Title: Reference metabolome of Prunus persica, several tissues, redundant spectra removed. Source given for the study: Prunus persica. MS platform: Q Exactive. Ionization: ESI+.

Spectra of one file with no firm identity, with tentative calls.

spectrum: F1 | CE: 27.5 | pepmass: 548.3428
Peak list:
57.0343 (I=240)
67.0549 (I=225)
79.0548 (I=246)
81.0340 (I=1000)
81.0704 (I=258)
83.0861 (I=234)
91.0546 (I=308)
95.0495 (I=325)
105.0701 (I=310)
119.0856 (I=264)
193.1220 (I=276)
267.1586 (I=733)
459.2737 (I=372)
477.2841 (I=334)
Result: C27H50NO10+; most likely C27H46O10 as [M+NH4]+. No structure assigned.
Peak assignments: 57.0343: C3H5O+; 67.0549: C5H7+; 79.0548: C6H7+; 81.0340: C5H5O+; 81.0704: C6H9+; 83.0861: C6H11+; 91.0546: C7H7+; 95.0495: C6H7O+; 105.0701: C8H9+; 119.0856: C9H11+; 193.1220: C12H17O2+; 267.1586: C15H23O4+; 459.2737: C27H39O6+ loss of H11NO4; 477.2841: C27H41O7+ loss of H9NO3

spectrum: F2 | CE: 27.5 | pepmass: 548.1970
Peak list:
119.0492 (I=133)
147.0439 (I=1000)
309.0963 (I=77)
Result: Tentatively CC(=O)OC1C(OC2(CO)OC(CO)C(O)C2OC(=O)C=Cc2ccc(O)cc2)OC(CO)C(O)C1O or a related isomer (C23H30O14, [M+NH4]+).
Candidates for C23H30O14 [M+NH4]+, with the chance of each: CC(=O)OC1C(OC2(CO)OC(CO)C(O)C2OC(=O)C=Cc2ccc(O)cc2)OC(CO)C(O)C1O, p=13%; none of these, p=87%
Peak assignments: 119.0492: C8H7O+; 147.0439: C9H7O2+; 309.0963: C15H17O7+

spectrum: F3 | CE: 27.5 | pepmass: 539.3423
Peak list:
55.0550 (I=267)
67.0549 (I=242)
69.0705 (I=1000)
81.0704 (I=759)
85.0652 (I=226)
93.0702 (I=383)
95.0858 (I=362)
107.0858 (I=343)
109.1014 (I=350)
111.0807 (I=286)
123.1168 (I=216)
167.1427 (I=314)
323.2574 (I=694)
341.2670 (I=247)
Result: Small ions: 123.1168 C9H15+, 111.0807 C7H11O+, 109.1014 C8H13+, 107.0858 C8H11+, 95.0858 C7H11+, 93.0702 C7H9+, 85.0652 C5H9O+, 81.0704 C6H9+, 69.0705 C5H9+, 67.0549 C5H7+.

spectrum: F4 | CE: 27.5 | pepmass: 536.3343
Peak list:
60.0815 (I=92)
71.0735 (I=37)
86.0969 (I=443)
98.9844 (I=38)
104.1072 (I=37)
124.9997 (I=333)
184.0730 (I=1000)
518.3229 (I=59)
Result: C26H51NO8P+; most likely C26H50NO8P as [M+H]+. No structure assigned. Likely class: Glycerophospholipids.
Peak assignments: 60.0815: C3H10N+; 86.0969: C5H12N+; 124.9997: C2H6O4P+; 184.0730: C5H15NO4P+; 518.3229: C26H49NO7P+ loss of H2O

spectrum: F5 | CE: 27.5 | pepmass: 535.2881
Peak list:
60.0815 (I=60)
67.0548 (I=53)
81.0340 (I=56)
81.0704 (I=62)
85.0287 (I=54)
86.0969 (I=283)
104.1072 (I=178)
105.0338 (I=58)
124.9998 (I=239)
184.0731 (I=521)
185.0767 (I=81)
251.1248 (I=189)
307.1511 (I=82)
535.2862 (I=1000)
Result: Small ions: 104.1072 C5H14NO+, 86.0969 C5H12N+, 85.0287 C4H5O2+, 81.0704 C6H9+, 81.0340 C5H5O+, 67.0548 C5H7+. Commonly read as 104.1072 (choline), though other structures fit.

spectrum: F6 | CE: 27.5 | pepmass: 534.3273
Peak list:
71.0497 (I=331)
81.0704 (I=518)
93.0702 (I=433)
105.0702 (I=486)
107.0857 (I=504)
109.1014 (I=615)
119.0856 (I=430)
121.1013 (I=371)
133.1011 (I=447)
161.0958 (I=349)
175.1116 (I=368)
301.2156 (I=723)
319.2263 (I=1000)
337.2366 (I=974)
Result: C26H48NO10+; most likely C26H44O10 as [M+NH4]+. No structure assigned.
Peak assignments: 71.0497: C4H7O+; 81.0704: C6H9+; 93.0702: C7H9+; 105.0702: C8H9+; 107.0857: C8H11+; 109.1014: C8H13+; 119.0856: C9H11+; 121.1013: C9H13+; 133.1011: C10H13+; 161.0958: C11H13O+; 175.1116: C12H15O+; 337.2366: C20H33O4+ loss of C6H15NO6

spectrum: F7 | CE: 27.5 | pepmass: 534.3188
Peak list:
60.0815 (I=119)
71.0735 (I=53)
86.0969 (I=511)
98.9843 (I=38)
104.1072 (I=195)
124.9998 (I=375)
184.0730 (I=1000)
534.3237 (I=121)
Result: Probably PC 18:2, C26H48NO8P, as [M+H]+.
Peak assignments: 60.0815: C3H10N+; 86.0969: C5H12N+; 104.1072: C5H14NO+; 124.9998: C2H6O4P+; 184.0730: C5H15NO4P+; 534.3237: precursor

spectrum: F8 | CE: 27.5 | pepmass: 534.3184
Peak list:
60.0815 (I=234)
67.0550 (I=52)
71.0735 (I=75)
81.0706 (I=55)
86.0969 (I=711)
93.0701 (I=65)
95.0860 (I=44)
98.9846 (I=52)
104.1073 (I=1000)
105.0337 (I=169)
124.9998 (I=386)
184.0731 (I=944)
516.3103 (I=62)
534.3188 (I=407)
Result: Probably PC 18:2, C26H48NO8P, as [M+H]+.
Peak assignments: 60.0815: C3H10N+; 67.0550: C5H7+; 81.0706: C6H9+; 86.0969: C5H12N+; 93.0701: C7H9+; 95.0860: C7H11+; 98.9846: H4O4P+; 104.1073: C5H14NO+; 105.0337: C7H5O+; 124.9998: C2H6O4P+; 184.0731: C5H15NO4P+; 516.3103: C26H47NO7P+ loss of H2O; 534.3188: precursor

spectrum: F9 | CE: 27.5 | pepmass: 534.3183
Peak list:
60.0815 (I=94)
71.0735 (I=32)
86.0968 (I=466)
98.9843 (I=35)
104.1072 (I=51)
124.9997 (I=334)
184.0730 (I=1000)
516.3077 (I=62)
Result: Probably PC 18:2, C26H48NO8P, as [M+H]+.
Peak assignments: 60.0815: C3H10N+; 86.0968: C5H12N+; 104.1072: C5H14NO+; 124.9997: C2H6O4P+; 184.0730: C5H15NO4P+; 516.3077: C26H47NO7P+ loss of H2O

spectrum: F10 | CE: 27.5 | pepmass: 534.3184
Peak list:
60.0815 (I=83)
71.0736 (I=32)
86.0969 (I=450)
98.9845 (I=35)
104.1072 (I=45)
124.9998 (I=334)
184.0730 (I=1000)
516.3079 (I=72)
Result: Probably PC 18:2, C26H48NO8P, as [M+H]+.
Peak assignments: 60.0815: C3H10N+; 86.0969: C5H12N+; 104.1072: C5H14NO+; 124.9998: C2H6O4P+; 184.0730: C5H15NO4P+; 516.3079: C26H47NO7P+ loss of H2O

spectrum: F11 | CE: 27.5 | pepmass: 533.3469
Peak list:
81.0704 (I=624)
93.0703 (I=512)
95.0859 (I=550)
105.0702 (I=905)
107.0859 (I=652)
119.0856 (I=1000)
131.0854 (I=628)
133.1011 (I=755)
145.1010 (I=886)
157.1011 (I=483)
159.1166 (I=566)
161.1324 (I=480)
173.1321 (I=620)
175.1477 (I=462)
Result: C31H49O7+; most likely C31H48O7 as [M+H]+. No structure assigned.
Peak assignments: 81.0704: C6H9+; 93.0703: C7H9+; 95.0859: C7H11+; 105.0702: C8H9+; 107.0859: C8H11+; 119.0856: C9H11+; 131.0854: C10H11+; 133.1011: C10H13+; 145.1010: C11H13+; 157.1011: C12H13+; 159.1166: C12H15+; 161.1324: C12H17+; 173.1321: C13H17+; 175.1477: C13H19+

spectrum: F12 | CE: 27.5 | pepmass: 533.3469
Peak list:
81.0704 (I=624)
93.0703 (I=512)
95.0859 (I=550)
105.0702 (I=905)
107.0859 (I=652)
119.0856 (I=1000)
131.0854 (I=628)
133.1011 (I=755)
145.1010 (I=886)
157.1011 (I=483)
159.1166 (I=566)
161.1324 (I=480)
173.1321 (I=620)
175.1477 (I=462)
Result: C31H49O7+; most likely C31H48O7 as [M+H]+. No structure assigned.
Peak assignments: 81.0704: C6H9+; 93.0703: C7H9+; 95.0859: C7H11+; 105.0702: C8H9+; 107.0859: C8H11+; 119.0856: C9H11+; 131.0854: C10H11+; 133.1011: C10H13+; 145.1010: C11H13+; 157.1011: C12H13+; 159.1166: C12H15+; 161.1324: C12H17+; 173.1321: C13H17+; 175.1477: C13H19+

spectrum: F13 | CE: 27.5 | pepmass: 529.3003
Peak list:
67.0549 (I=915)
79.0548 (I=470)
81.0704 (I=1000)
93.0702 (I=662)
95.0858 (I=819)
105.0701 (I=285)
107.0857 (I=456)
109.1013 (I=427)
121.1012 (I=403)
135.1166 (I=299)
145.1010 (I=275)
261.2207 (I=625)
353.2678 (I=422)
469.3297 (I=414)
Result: C27H45O10+; most likely C27H44O10 as [M+H]+. No structure assigned. Likely class: Fatty Acyls.
Candidates for C27H44O10 [M+H]+, with the chance of each: CCC=CCC=CCC=CCCCCCCCC(=O)OCC(O)COC1OC(C(=O)O)C(O)C(O)C1O (in silico), p=13%; none of these, p=87%
Peak assignments: 67.0549: C5H7+; 79.0548: C6H7+; 81.0704: C6H9+; 93.0702: C7H9+; 95.0858: C7H11+; 105.0701: C8H9+; 107.0857: C8H11+; 109.1013: C8H13+; 121.1012: C9H13+; 135.1166: C10H15+; 145.1010: C11H13+; 261.2207: C18H29O+; 353.2678: C21H37O4+ loss of C6H8O6

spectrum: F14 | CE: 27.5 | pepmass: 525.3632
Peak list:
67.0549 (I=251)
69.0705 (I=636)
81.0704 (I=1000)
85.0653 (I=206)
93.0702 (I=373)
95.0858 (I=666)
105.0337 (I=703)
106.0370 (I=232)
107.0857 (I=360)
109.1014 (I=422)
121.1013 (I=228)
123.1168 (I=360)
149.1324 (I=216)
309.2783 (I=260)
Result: Small ions: 149.1324 C11H17+, 123.1168 C9H15+, 121.1013 C9H13+, 109.1014 C8H13+, 107.0857 C8H11+, 95.0858 C7H11+, 93.0702 C7H9+, 85.0653 C5H9O+, 81.0704 C6H9+, 69.0705 C5H9+, 67.0549 C5H7+.

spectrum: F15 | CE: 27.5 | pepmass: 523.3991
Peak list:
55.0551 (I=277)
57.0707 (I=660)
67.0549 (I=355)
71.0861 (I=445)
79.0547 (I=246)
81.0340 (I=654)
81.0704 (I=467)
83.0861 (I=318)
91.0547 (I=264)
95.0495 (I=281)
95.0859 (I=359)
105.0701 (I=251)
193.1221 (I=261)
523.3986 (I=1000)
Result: Best ion formula, uncertain: C31H55O6+.
Peak assignments: 55.0551: C4H7+; 57.0707: C4H9+; 67.0549: C5H7+; 71.0861: C5H11+; 79.0547: C6H7+; 81.0340: C5H5O+; 81.0704: C6H9+; 83.0861: C6H11+; 91.0547: C7H7+; 95.0495: C6H7O+; 95.0859: C7H11+; 105.0701: C8H9+; 193.1221: C12H17O2+; 523.3986: precursor

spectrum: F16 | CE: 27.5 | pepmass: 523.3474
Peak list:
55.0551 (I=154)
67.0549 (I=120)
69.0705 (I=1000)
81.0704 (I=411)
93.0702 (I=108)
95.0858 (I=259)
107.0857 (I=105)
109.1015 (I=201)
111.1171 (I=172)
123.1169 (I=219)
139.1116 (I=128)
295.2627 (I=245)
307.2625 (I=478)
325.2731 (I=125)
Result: Formula candidates: C26H51O10+, score 0.62. The first would be C26H50O10 as [M+H]+. Under C26H51O10+: fragment formulas: 325.2731 C20H37O3+, 295.2627 C19H35O2+, 139.1116 C9H15O+, 123.1169 C9H15+, 111.1171 C8H15+, 109.1015 C8H13+, 107.0857 C8H11+, 95.0858 C7H11+, 93.0702 C7H9+, 81.0704 C6H9+, 69.0705 C5H9+, 67.0549 C5H7+, 55.0551 C4H7+.

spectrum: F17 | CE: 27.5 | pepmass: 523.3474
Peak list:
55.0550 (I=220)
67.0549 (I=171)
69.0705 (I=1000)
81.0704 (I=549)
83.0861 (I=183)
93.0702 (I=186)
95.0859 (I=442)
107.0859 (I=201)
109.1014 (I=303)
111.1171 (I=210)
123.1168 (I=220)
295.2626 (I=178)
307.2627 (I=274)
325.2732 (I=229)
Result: Formula candidates: C26H51O10+, score 0.70. The first would be C26H50O10 as [M+H]+. Under C26H51O10+: assigned ions: 325.2732 C20H37O3+, 295.2626 C19H35O2+, 123.1168 C9H15+, 111.1171 C8H15+, 109.1014 C8H13+, 107.0859 C8H11+, 95.0859 C7H11+, 93.0702 C7H9+, 83.0861 C6H11+, 81.0704 C6H9+, 69.0705 C5H9+, 67.0549 C5H7+, 55.0550 C4H7+.

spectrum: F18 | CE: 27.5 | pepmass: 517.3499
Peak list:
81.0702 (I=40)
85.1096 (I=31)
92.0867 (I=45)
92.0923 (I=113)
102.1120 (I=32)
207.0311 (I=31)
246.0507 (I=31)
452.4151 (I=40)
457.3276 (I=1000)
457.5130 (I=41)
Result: Best ion formula, uncertain: C29H50NaO6+.
Peak assignments: 457.3276: C27H46NaO4+ loss of C2H4O2

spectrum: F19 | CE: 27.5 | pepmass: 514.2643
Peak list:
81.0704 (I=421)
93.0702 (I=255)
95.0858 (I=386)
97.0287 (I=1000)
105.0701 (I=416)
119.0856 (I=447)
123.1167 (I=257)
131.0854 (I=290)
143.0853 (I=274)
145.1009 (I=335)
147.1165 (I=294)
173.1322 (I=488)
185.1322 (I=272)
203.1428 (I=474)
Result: C25H40NO10+; most likely C25H36O10 as [M+NH4]+. No structure assigned.
Peak assignments: 81.0704: C6H9+; 93.0702: C7H9+; 95.0858: C7H11+; 97.0287: C5H5O2+; 105.0701: C8H9+; 119.0856: C9H11+; 123.1167: C9H15+; 131.0854: C10H11+; 143.0853: C11H11+; 145.1009: C11H13+; 147.1165: C11H15+; 173.1322: C13H17+; 185.1322: C14H17+; 203.1428: C14H19O+

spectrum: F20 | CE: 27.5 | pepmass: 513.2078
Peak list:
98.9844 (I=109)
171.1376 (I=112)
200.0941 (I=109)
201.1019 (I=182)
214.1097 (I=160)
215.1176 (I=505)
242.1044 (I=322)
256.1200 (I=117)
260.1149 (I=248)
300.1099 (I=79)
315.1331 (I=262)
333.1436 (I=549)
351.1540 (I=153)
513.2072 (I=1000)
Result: Not annotated.

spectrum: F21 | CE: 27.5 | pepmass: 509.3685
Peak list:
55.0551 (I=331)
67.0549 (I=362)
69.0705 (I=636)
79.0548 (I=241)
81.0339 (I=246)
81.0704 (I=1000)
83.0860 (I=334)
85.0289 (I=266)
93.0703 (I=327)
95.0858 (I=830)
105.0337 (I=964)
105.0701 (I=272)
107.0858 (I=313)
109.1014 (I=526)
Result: Formula candidates: C26H53O9+, score 0.78. The first would be C26H52O9 as [M+H]+. Under C26H53O9+: fragments: 109.1014 C8H13+, 107.0858 C8H11+, 105.0701 C8H9+, 105.0337 C7H5O+, 95.0858 C7H11+, 93.0703 C7H9+, 85.0289 C4H5O2+, 83.0860 C6H11+, 81.0704 C6H9+, 81.0339 C5H5O+, 79.0548 C6H7+, 69.0705 C5H9+, 67.0549 C5H7+, 55.0551 C4H7+.

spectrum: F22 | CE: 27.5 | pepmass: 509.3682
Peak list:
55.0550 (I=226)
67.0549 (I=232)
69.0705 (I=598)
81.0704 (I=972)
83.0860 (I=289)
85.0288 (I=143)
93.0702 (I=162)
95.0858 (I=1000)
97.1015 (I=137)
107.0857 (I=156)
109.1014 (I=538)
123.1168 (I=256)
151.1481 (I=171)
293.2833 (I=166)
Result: Best ion formula, uncertain: C26H53O9+.
Peak assignments: 55.0550: C4H7+; 67.0549: C5H7+; 69.0705: C5H9+; 81.0704: C6H9+; 83.0860: C6H11+; 85.0288: C4H5O2+; 93.0702: C7H9+; 95.0858: C7H11+; 97.1015: C7H13+; 107.0857: C8H11+; 109.1014: C8H13+; 123.1168: C9H15+; 151.1481: C11H19+

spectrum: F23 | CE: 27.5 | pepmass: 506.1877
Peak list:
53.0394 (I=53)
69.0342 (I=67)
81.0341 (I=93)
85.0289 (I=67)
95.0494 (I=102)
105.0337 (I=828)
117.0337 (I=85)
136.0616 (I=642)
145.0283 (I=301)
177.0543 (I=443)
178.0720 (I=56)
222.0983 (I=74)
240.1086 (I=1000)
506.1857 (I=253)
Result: Small ions: 136.0616 C5H6N5+, 95.0494 C6H7O+, 85.0289 C4H5O2+, 81.0341 C5H5O+, 69.0342 C4H5O+. Commonly read as 136.0616 (protonated adenine), though other structures fit. Formula candidates: C22H28N5O9+, score 0.09.

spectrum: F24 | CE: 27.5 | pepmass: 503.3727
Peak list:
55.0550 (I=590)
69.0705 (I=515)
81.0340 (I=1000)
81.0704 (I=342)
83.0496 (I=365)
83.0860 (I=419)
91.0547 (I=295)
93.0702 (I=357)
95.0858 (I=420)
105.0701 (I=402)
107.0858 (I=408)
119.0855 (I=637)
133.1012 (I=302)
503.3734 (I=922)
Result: Best ion formula, uncertain: C31H51O5+.
Peak assignments: 55.0550: C4H7+; 69.0705: C5H9+; 81.0340: C5H5O+; 81.0704: C6H9+; 83.0496: C5H7O+; 83.0860: C6H11+; 91.0547: C7H7+; 93.0702: C7H9+; 95.0858: C7H11+; 105.0701: C8H9+; 107.0858: C8H11+; 119.0855: C9H11+; 133.1012: C10H13+; 503.3734: precursor

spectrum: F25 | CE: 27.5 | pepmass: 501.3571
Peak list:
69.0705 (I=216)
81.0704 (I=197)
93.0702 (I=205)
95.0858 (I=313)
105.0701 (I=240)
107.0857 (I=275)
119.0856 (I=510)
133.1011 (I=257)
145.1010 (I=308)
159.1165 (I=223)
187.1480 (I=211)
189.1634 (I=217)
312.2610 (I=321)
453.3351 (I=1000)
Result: C31H49O5+; most likely C31H48O5 as [M+H]+. No structure assigned. Likely class: Prenol lipids.
Peak assignments: 69.0705: C5H9+; 81.0704: C6H9+; 93.0702: C7H9+; 95.0858: C7H11+; 105.0701: C8H9+; 107.0857: C8H11+; 119.0856: C9H11+; 133.1011: C10H13+; 145.1010: C11H13+; 159.1165: C12H15+; 187.1480: C14H19+; 189.1634: C14H21+; 453.3351: C30H45O3+ loss of CH4O2

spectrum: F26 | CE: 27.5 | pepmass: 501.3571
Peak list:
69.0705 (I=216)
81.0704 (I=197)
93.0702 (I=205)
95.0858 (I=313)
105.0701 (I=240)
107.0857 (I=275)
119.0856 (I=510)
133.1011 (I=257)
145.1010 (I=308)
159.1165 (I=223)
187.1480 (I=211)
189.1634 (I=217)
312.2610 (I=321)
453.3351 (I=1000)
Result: C31H49O5+; most likely C31H48O5 as [M+H]+. No structure assigned. Likely class: Prenol lipids.
Peak assignments: 69.0705: C5H9+; 81.0704: C6H9+; 93.0702: C7H9+; 95.0858: C7H11+; 105.0701: C8H9+; 107.0857: C8H11+; 119.0856: C9H11+; 133.1011: C10H13+; 145.1010: C11H13+; 159.1165: C12H15+; 187.1480: C14H19+; 189.1634: C14H21+; 453.3351: C30H45O3+ loss of CH4O2

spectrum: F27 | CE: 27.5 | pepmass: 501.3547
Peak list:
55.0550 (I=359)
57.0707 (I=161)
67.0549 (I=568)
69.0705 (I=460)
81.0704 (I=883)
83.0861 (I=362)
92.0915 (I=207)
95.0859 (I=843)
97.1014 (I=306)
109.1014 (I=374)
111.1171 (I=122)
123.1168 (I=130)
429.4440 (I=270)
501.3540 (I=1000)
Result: Small ions: 123.1168 C9H15+, 111.1171 C8H15+, 109.1014 C8H13+, 97.1014 C7H13+, 95.0859 C7H11+, 83.0861 C6H11+, 81.0704 C6H9+, 69.0705 C5H9+, 67.0549 C5H7+.

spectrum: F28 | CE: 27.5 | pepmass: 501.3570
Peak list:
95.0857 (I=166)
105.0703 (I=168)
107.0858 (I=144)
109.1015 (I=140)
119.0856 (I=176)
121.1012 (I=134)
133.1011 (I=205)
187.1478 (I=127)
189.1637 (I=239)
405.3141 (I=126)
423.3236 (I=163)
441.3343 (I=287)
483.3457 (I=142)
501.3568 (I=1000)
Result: C31H49O5+; most likely C31H48O5 as [M+H]+. No structure assigned.
Candidates for C31H48O5 [M+H]+, with the chance of each: COC(=O)C1(C)CCC2(C)CCC3(C)C(=CC(=O)C4C5(C)CC(O)C(O)C(C)(C)C5CCC43C)C2C1, p=29%; COC(=O)C12CCC(C)(C)CC1C1=CC(=O)C3C4(C)CC(O)C(O)C(C)(C)C4CCC3(C)C1(C)CC2, p=5%; COC(=O)C12CCC(C)C(C)C1C1=CC(=O)C3C4(C)CC(O)C(O)C(C)(C)C4CCC3(C)C1(C)CC2 (in silico), p=4%; none of these, p=62%
Peak assignments: 95.0857: C7H11+; 105.0703: C8H9+; 107.0858: C8H11+; 109.1015: C8H13+; 119.0856: C9H11+; 121.1012: C9H13+; 133.1011: C10H13+; 187.1478: C14H19+; 189.1637: C14H21+; 405.3141: C29H41O+ loss of C2H8O4; 483.3457: C31H47O4+ loss of H2O; 501.3568: precursor

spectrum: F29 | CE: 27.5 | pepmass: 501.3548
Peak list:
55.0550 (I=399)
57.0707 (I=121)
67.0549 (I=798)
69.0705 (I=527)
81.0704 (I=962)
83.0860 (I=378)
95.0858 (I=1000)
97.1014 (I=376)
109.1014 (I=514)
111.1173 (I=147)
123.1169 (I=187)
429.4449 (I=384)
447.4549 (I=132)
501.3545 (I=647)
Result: Small ions: 123.1169 C9H15+, 111.1173 C8H15+, 109.1014 C8H13+, 97.1014 C7H13+, 95.0858 C7H11+, 83.0860 C6H11+, 81.0704 C6H9+, 69.0705 C5H9+, 67.0549 C5H7+.
